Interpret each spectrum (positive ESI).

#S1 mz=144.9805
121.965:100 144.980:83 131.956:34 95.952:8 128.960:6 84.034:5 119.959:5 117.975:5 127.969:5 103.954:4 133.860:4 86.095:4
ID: Likely inorganic or metal-containing ion. A better scan would help confirm this. Confidence 0.56. Eluted at 12.4 min.

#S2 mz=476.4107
431.351:100[C28H47O3+] 432.349:22[C27H46NO3+] 165.052:19 167.068:17 207.100:11[C12H15O3+] 221.110:6 82.945:6 361.139:6 166.091:5 142.086:5 151.071:5 237.055:5 291.197:5[C18H27O3+] 195.097:5
ID: Ion formula probably C30H54NO3+. A better scan would help confirm this. Confidence 0.79. Eluted at 13.0 min.

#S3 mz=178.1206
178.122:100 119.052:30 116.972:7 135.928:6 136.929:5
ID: Composition C11H16NO+; not identified further. A better scan would help confirm this. Eluted at 12.4 min.

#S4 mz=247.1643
124.086:100[C6H10N3+] 165.123:12 240.870:9 125.090:8 164.958:7 219.845:7 185.887:7 229.143:7 80.947:6 173.024:6 137.965:5
ID: Ion formula probably C12H19N6+. A better scan would help confirm this. Confidence 0.83. Eluted at 12.5 min.

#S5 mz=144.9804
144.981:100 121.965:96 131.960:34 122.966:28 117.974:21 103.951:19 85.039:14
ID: Likely inorganic or metal-containing ion. Confidence 0.80. Eluted at 12.3 min.

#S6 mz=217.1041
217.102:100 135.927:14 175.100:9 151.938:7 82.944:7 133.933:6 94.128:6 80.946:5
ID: Likely inorganic or metal-containing ion. A better scan would help confirm this. Confidence 0.75. Eluted at 12.8 min.

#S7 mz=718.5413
577.519:100[C37H69O4+] 554.510:99 556.526:77 536.502:61[C34H66NO3+] 538.517:59[C34H68NO3+] 555.512:41 557.541:27 578.523:25 537.511:24 718.543:23[C39H77NO8P+ precursor] 282.280:18[C18H36NO+] 300.289:17[C18H38NO2+] 283.283:14 539.526:14
ID: Ion formula probably C39H77NO8P+. Confidence 0.74. Eluted at 12.1 min.

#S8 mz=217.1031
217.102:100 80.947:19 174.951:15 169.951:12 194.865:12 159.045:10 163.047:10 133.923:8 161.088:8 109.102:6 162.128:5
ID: Likely inorganic or metal-containing ion. A better scan would help confirm this. Confidence 0.74. Eluted at 12.9 min.

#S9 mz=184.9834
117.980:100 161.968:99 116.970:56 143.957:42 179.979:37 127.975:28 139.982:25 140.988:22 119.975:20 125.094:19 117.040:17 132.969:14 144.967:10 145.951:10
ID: Likely inorganic or metal-containing ion. Confidence 0.80. Eluted at 13.0 min.

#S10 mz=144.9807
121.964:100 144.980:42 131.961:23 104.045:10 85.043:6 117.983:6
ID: Likely inorganic or metal-containing ion. A better scan would help confirm this. Confidence 0.77. Eluted at 12.4 min.

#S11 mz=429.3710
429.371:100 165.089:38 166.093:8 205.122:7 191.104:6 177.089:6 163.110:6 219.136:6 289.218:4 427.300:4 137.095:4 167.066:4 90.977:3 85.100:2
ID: Composition C29H49O2+; not identified further. A better scan would help confirm this. Eluted at 13.0 min.

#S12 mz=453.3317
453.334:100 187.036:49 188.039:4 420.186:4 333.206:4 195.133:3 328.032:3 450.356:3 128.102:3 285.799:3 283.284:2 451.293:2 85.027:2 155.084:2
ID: Ion formula probably C30H45O3+. A better scan would help confirm this. Eluted at 12.9 min.

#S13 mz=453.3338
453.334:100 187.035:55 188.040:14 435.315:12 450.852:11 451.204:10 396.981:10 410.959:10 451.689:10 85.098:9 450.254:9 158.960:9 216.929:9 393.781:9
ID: Ion formula probably C30H45O3+. A better scan would help confirm this. Eluted at 12.9 min.

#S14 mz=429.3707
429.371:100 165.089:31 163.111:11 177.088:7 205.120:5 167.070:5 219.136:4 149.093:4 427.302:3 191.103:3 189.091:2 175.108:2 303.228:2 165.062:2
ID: Composition C29H49O2+; not identified further. A better scan would help confirm this. Eluted at 12.9 min.

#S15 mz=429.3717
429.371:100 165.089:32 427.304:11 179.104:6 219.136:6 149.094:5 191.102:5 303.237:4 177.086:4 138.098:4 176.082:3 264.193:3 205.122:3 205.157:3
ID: Ion formula probably C29H49O2+. Eluted at 12.7 min.

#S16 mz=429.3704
429.369:100[C29H49O2+ precursor] 165.089:56[C10H13O2+] 191.105:16[C12H15O2+] 427.302:12 175.110:8[C12H15O+] 207.099:7 247.164:7 177.088:6 204.112:6 163.111:6[C11H15O+] 205.122:6[C13H17O2+] 179.108:6[C11H15O2+] 167.068:6 149.094:5
ID: Likely formula C29H48O2 ([M+H]+, ion C29H49O2+). Likely class: Prenol lipids. Confidence 0.84. Eluted at 12.9 min.
Possible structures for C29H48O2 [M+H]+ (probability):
0.25 Cc1c(C)c2c(c(C)c1O)CCC(C)(C=CCC(C)CCCC(C)CCCC(C)C)O2
0.04 Cc1c(C)c2c(c(C)c1O)CCC(C)(CCCC(C)CCCC(C)CCC1CC1C)O2
0.03 C=C(C)C(CCC(C)CCCC(C)C)CCC1(C)CCc2c(C)c(O)c(C)c(C)c2O1
0.68 other

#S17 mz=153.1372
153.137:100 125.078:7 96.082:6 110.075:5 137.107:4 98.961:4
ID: Ion formula probably C9H17N2+. A better scan would help confirm this. Eluted at 12.8 min.

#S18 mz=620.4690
257.213:100[C15H29O3+] 620.469:58[C33H67NO7P+ precursor] 364.260:33[C18H39NO4P+] 380.215:22 617.421:21 121.100:20[C9H13+] 365.263:19 617.549:18 479.442:16[C31H59O3+] 617.511:16 271.225:15[C16H31O3+] 309.272:14 618.515:14 573.511:13
ID: Likely formula C33H66NO7P ([M+H]+, ion C33H67NO7P+). Likely class: Glycerophospholipids. A better scan would help confirm this. Confidence 0.93. Eluted at 12.3 min.

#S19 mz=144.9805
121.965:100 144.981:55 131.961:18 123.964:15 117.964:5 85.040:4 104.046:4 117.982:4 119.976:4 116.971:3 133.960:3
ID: Likely inorganic or metal-containing ion. Confidence 0.80. Eluted at 12.9 min.

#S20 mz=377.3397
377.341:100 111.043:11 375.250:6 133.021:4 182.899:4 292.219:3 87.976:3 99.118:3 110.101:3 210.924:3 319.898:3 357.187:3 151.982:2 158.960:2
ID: Ion formula probably C25H45O2+. A better scan would help confirm this. Eluted at 12.1 min.

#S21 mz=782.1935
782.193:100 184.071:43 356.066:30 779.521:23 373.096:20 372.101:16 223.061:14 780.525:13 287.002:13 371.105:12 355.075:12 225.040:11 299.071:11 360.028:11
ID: No formula scored well. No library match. Eluted at 12.8 min.

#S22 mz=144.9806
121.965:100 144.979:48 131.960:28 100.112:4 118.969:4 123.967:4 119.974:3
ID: Likely inorganic or metal-containing ion. A better scan would help confirm this. Confidence 0.77. Eluted at 12.9 min.

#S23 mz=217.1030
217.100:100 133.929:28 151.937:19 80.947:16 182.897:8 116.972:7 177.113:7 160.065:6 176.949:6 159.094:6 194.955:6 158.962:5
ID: Likely inorganic or metal-containing ion. A better scan would help confirm this. Confidence 0.77. Eluted at 12.9 min.

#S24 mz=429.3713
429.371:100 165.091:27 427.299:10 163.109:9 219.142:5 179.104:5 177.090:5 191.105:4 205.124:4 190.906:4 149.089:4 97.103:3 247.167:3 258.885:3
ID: Ion formula probably C29H49O2+. Eluted at 12.8 min.

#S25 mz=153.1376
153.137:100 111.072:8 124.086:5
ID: Ion formula probably C9H17N2+. A better scan would help confirm this. Eluted at 12.9 min.

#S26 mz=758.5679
184.071:100[C5H15NO4P+] 758.566:37[C42H81NO8P+ precursor] 185.076:5 124.999:3
ID: Tentatively the lipid PC 34:2 (C42H80NO8P, [M+H]+). Confidence 0.52. Eluted at 12.1 min.

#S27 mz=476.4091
431.349:100[C28H47O3+] 167.068:22 432.354:16 207.099:9 433.355:7 165.053:7[C9H9O3+] 151.074:7[C9H11O2+] 168.071:6 179.072:5 137.057:4 177.088:4
ID: Ion formula probably C30H54NO3+. A better scan would help confirm this. Confidence 0.80. Eluted at 12.9 min.

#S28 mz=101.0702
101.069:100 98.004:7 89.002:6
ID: Ion formula probably C4H9N2O+. A better scan would help confirm this. Eluted at 12.5 min.

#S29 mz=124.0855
124.086:100[C6H10N3+ precursor] 84.054:1[C3H6N3+] 83.060:1[C4H7N2+]
ID: Ion formula probably C6H10N3+. A better scan would help confirm this. Confidence 0.88. Eluted at 12.8 min.

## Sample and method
Source: Mus musculus
MS platform: maXis
Preparation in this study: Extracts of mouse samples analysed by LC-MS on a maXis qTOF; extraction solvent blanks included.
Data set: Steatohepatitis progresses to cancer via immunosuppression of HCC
